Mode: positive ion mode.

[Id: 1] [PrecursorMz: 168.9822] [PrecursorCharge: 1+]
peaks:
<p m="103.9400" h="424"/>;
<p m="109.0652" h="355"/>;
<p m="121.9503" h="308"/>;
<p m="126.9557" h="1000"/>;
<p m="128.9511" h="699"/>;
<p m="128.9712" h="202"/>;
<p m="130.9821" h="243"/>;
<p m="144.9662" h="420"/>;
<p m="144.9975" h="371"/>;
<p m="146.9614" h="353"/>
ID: Reads as inorganic or metal-containing ion. Estimated probability 0.65. Observed at 21 s.

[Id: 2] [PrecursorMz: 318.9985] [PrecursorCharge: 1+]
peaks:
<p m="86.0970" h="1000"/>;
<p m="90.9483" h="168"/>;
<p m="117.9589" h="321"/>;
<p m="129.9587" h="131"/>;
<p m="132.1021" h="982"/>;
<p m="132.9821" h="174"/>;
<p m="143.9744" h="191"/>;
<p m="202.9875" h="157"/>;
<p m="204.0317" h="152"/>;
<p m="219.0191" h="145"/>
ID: By mass alone: 86.0970 C5H12N+. Commonly read as 86.0970 (leucine or isoleucine immonium), though other structures fit. Observed at 22 s.

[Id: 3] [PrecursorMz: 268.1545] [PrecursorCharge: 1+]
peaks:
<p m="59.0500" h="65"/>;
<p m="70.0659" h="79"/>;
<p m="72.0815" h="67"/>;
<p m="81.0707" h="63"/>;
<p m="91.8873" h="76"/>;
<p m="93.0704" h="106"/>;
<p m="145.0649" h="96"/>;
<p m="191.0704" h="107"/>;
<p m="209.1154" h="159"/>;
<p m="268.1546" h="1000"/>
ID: C14H22NO4+; most likely C14H21NO4 as [M+H]+. No structure assigned. Estimated probability 0.76. Observed at 129 s.
Peak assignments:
  59.0500 C3H7O+
  70.0659 C4H8N+
  72.0815 C4H10N+
  81.0707 C6H9+
  93.0704 C7H9+
  145.0649 C10H9O+
  191.0704 C11H11O3+ (C3H11NO lost)
  268.1546 precursor

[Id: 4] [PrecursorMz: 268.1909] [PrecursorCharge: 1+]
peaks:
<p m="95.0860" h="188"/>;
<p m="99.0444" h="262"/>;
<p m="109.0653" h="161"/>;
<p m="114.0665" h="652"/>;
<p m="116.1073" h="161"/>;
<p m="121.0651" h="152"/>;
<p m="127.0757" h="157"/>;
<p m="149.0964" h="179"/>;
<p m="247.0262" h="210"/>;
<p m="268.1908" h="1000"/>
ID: The ion is C15H26NO3+. Estimated probability 0.90. Observed at 164 s.
Peak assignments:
  95.0860 C7H11+
  99.0444 C5H7O2+
  109.0653 C7H9O+
  121.0651 C8H9O+
  127.0757 C7H11O2+
  149.0964 C10H13O+
  268.1908 precursor

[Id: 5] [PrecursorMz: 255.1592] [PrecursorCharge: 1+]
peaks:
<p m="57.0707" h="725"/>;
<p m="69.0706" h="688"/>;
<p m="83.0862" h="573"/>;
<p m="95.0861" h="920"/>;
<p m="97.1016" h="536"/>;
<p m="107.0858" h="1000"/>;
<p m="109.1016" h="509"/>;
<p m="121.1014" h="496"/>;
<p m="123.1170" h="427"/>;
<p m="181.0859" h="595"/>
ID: Best ion formula, uncertain: C14H23O4+. Estimated probability 0.90. Observed at 278 s.
Peak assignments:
  57.0707 C4H9+
  69.0706 C5H9+
  83.0862 C6H11+
  95.0861 C7H11+
  97.1016 C7H13+
  107.0858 C8H11+
  109.1016 C8H13+
  121.1014 C9H13+
  123.1170 C9H15+
  181.0859 C10H13O3+ (C4H10O lost)

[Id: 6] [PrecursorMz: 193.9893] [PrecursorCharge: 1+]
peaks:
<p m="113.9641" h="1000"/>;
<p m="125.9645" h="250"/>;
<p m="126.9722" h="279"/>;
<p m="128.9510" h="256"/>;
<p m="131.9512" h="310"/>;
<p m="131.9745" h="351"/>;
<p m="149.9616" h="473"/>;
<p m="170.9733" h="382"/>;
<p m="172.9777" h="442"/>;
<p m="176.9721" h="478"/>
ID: Reads as inorganic or metal-containing ion. Estimated probability 0.80. Observed at 522 s.

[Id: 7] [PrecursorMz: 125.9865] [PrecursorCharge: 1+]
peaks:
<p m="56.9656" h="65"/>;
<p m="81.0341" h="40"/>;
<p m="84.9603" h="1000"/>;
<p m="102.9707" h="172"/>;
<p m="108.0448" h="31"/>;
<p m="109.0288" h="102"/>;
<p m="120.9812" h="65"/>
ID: Likely calcium adduct ion: CaC3H4NO2+. Estimated probability 0.65. Observed at 597 s.

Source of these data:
Species: Homo sapiens
Instrument: Q Exactive
Study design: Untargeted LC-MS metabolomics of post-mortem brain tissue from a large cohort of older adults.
Material: brain tissue
Dataset: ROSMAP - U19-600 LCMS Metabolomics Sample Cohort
Tags: brain
Accession: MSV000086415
